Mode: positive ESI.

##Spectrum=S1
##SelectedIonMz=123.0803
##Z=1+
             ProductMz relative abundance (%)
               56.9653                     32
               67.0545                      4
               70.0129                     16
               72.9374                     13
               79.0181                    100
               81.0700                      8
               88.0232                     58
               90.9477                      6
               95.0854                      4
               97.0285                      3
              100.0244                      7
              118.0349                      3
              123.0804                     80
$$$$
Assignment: Likely formula C8H10O ([M+H]+, ion C8H11O+). Retention 5.9 min.

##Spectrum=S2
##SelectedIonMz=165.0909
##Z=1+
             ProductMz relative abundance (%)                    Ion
               91.0540                     20  C7H7+ (C3H6O2 lost)
              107.0601                     22
              109.1009                     17   C8H13+ (C2O2 lost)
              115.9640                     32
              119.0854                     65  C9H11+ (CH2O2 lost)
              123.0806                     35 C8H11O+ (C2H2O lost)
              124.0866                     25
              125.0596                     13  C7H9O2+ (C3H4 lost)
              137.0597                    100  C8H9O2+ (C2H4 lost)
              137.0960                     60    C9H13O+ (CO lost)
              142.9668                     25
              147.0803                     64  C10H11O+ (H2O lost)
              148.0865                     19
              165.0907                     99            precursor
$$$$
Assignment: Likely formula C10H12O2 ([M+H]+, ion C10H13O2+). Retention 6.0 min.
Chance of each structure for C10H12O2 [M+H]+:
- 26% Thymoquinone, CC1=CC(=O)C(C(C)C)=CC1=O
- 9% 3-methyl-6-propan-2-ylcyclohexa-3,5-diene-1,2-dione, CC1=CC=C(C(C)C)C(=O)C1=O
- 7% 2-methyl-6-propan-2-ylcyclohexa-2,5-diene-1,4-dione, CC1=CC(=O)C=C(C(C)C)C1=O
- 5% 2-ethylidene-4-propan-2-ylcyclopent-4-ene-1,3-dione, CC=C1C(=O)C=C(C(C)C)C1=O
- 4% 2,6-dimethyl-2,3-dihydro-1-benzofuran-4-ol, Cc1cc(O)c2c(c1)OC(C)C2
- 49% other

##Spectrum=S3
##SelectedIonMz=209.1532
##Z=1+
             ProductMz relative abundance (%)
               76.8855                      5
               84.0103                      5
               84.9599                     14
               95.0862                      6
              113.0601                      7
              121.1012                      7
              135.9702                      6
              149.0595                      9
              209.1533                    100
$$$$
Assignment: Tentative composition C13H21O2+. Retention 6.2 min.

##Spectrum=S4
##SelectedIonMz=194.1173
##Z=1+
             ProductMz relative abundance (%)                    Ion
               58.0655                     20 C3H8N+ (C8H8O2 lost)
               84.9598                      1
              107.0488                      4 C7H7O+ (C4H9NO lost)
              109.1010                      2
              133.1006                      1
              135.0439                     60 C8H7O2+ (C3H9N lost)
              136.0469                      2
              194.1173                    100            precursor
$$$$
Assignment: Tentatively (4-carboxyphenyl)methyl-trimethylazanium, C[N+](C)(C)Cc1ccc(C(=O)O)cc1 (C11H16NO2, [M]+). Retention 6.3 min.
Chance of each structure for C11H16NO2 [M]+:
- 57% (4-carboxyphenyl)methyl-trimethylazanium, C[N+](C)(C)Cc1ccc(C(=O)O)cc1
- 6% (3-carboxyphenyl)methyl-trimethylazanium, C[N+](C)(C)Cc1cccc(C(=O)O)c1
- 37% other

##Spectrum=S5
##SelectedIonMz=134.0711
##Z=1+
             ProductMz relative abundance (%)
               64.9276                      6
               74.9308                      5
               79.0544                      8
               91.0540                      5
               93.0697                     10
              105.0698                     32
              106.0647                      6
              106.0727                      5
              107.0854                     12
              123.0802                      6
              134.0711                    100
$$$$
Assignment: Tentative composition C7H8N3+. A better scan would help confirm this. Retention 6.3 min.

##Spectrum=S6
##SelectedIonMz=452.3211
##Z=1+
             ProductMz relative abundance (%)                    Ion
               57.0703                     14        C4H9+ (*CCCC)
               89.0597                    100              C4H9O2+
              101.0961                     14   C6H13O+ (*CCOCCCC)
              107.0700                     23             C4H11O3+
              111.0439                     14              C6H7O2+
              145.1221                     58 C8H17O2+ (*CCOCCOCCCC)
              155.0701                     90             C8H11O3+
              157.0860                     20             C8H13O3+
              163.1327                     86 C8H19O3+ (*OCCOCCOCCCC)
              173.0808                     11             C8H13O4+
              217.1069                     27            C10H17O5+
              255.1586                     18
              261.1335                      9
              317.1953                     33
$$$$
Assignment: [M+NH4]+ of C22H42O8, probably Bis[2-(2-butoxyethoxy)ethyl] hexandioate, CCCCOCCOCCOC(=O)CCCCC(=O)OCCOCCOCCCC. Retention 6.3 min.
Chance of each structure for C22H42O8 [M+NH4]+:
- 71% Bis[2-(2-butoxyethoxy)ethyl] hexandioate, CCCCOCCOCCOC(=O)CCCCC(=O)OCCOCCOCCCC
- 3% bis[2-(2-butoxyethoxy)ethyl] 2-propylpropanedioate, CCCCOCCOCCOC(=O)C(CCC)C(=O)OCCOCCOCCCC
- 26% other

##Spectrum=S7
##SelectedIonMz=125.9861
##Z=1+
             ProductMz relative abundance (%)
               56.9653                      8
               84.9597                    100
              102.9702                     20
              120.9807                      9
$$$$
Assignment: Probably not a sample metabolite as such: calcium adduct ion, CaC3H4NO2+. Retention 6.4 min.

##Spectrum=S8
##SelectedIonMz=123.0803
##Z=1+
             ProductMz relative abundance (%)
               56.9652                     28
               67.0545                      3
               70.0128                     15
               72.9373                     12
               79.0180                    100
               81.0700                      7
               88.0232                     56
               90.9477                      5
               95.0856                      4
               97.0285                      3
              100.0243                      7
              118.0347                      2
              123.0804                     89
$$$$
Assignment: Likely formula C8H10O ([M+H]+, ion C8H11O+). Retention 6.4 min.

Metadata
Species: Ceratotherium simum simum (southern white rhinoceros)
MS platform: Q Exactive
Extract: methanol-water (1:1)
Health: healthy
Sex: male
Method: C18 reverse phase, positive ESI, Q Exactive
Material: feces
Data set: SD Zoo - Rhino fecal samples 2019
Tags: Rhino, fecal
